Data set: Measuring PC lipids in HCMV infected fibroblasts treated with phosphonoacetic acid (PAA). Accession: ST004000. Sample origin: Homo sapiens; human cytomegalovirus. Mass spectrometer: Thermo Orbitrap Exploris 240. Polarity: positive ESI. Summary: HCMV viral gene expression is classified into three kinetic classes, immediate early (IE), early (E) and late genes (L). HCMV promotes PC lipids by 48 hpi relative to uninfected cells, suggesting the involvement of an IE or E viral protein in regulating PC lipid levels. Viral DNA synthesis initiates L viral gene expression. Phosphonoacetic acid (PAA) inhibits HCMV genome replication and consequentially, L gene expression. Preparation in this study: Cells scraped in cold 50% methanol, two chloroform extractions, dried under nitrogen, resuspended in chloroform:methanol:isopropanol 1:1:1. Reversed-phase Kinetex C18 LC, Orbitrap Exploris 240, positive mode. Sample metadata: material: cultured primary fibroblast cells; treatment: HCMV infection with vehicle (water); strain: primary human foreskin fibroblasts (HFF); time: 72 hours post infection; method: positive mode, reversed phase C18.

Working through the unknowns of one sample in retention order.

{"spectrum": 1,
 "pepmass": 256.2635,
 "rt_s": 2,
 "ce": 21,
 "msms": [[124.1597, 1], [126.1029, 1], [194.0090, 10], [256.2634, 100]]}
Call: Best ion formula, uncertain: C16H34NO+.

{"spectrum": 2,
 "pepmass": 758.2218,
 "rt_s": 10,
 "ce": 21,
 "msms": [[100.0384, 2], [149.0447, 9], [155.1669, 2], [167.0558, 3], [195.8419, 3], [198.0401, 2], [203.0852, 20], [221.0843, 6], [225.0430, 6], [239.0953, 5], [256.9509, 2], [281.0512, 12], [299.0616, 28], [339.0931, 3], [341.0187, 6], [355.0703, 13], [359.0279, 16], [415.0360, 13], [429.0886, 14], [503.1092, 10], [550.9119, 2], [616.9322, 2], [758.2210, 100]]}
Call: No confident match or formula.

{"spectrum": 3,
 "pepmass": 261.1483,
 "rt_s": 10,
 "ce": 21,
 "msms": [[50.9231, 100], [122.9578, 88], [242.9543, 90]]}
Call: Best ion formula, uncertain: C16H21O3+. This ion alone may not settle the call.

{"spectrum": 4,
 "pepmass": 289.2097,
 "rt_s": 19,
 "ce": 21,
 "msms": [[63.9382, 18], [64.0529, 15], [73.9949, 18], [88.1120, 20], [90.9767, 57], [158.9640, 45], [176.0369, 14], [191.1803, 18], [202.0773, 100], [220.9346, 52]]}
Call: Reads as inorganic or metal-containing ion. This scan alone may not settle the call. Estimated probability 0.78. The spectrum may be mixed.

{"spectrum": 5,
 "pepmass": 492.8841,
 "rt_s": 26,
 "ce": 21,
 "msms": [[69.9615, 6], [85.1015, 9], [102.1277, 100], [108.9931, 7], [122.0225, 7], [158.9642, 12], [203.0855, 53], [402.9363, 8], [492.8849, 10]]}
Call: No annotation. The spectrum may be mixed.

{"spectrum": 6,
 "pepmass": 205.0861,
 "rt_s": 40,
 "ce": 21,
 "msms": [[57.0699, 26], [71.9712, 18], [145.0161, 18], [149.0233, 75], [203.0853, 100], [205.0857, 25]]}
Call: Neutral losses: C4H8 to 149.0233. Assigned ions: 149.0233 C8H5O3+, 57.0699 C4H9+. Best ion formula, uncertain: C12H13O3+.

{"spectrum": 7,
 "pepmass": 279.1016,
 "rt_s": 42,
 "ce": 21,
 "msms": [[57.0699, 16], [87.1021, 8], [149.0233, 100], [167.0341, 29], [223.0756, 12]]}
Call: Candidate ion formulas, none certain: C18H15O3+, score 0.67; C10H19N2O5S+, score 0.14. Assuming C18H15O3+: fragments: 223.0756 C15H11O2+, 149.0233 C8H5O3+. The spectrum may be mixed.

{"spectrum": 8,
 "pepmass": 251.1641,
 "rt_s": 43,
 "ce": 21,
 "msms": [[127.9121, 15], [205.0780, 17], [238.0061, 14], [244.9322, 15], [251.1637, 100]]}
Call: Best ion formula, uncertain: C15H23O3+. The spectrum may be mixed.

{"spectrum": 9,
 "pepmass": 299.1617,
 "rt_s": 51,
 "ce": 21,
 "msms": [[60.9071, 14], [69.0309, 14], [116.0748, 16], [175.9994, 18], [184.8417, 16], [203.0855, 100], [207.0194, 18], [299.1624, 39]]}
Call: Best ion formula, uncertain: C17H24NaO3+. This ion alone may not settle the call. Much of the strong signal is not assigned to this ion. The spectrum may be mixed.

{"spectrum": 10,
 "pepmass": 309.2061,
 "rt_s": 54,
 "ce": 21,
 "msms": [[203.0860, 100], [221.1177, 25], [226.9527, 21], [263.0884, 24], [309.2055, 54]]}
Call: Best ion formula, uncertain: C18H29O4+. Much of the strong signal is not assigned to this ion.

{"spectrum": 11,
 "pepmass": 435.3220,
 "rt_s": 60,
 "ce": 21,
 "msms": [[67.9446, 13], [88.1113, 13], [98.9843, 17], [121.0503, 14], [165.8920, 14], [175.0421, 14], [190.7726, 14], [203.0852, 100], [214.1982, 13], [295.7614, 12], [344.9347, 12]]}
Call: Candidate ion formulas, none certain: C25H43N2O4+, score 0.10.

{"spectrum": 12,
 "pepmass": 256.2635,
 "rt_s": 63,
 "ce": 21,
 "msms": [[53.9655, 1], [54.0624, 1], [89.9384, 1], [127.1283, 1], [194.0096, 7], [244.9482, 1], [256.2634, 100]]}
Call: Best ion formula, uncertain: C16H34NO+.

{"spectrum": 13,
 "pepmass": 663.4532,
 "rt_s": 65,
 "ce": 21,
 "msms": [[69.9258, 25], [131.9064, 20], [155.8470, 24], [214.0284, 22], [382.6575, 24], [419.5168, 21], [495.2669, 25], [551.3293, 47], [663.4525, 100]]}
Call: Fragments: 551.3293 C34H48O4P+, 495.2669 C30H40O4P+. Likely Tris(2,4-di-tert-butylphenyl)phosphate, CC(C)(C)c1ccc(OP(=O)(Oc2ccc(C(C)(C)C)cc2C(C)(C)C)Oc2ccc(C(C)(C)C)cc2C(C)(C)C)c(C(C)(C)C)c1 or a close isomer (C42H63O4P, [M+H]+).

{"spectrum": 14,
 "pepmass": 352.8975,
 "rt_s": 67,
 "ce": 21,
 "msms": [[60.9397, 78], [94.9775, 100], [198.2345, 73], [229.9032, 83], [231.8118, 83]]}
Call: Reads as inorganic or metal-containing ion. Estimated probability 0.65.

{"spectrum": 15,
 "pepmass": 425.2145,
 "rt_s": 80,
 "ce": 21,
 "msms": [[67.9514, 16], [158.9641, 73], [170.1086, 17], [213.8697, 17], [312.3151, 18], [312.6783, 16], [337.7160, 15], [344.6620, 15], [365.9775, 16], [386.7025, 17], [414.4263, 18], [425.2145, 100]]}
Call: Best ion formula, uncertain: C20H34NaO8+. This ion alone may not settle the call. Much of the strong signal is not assigned to this ion. The spectrum may be mixed.
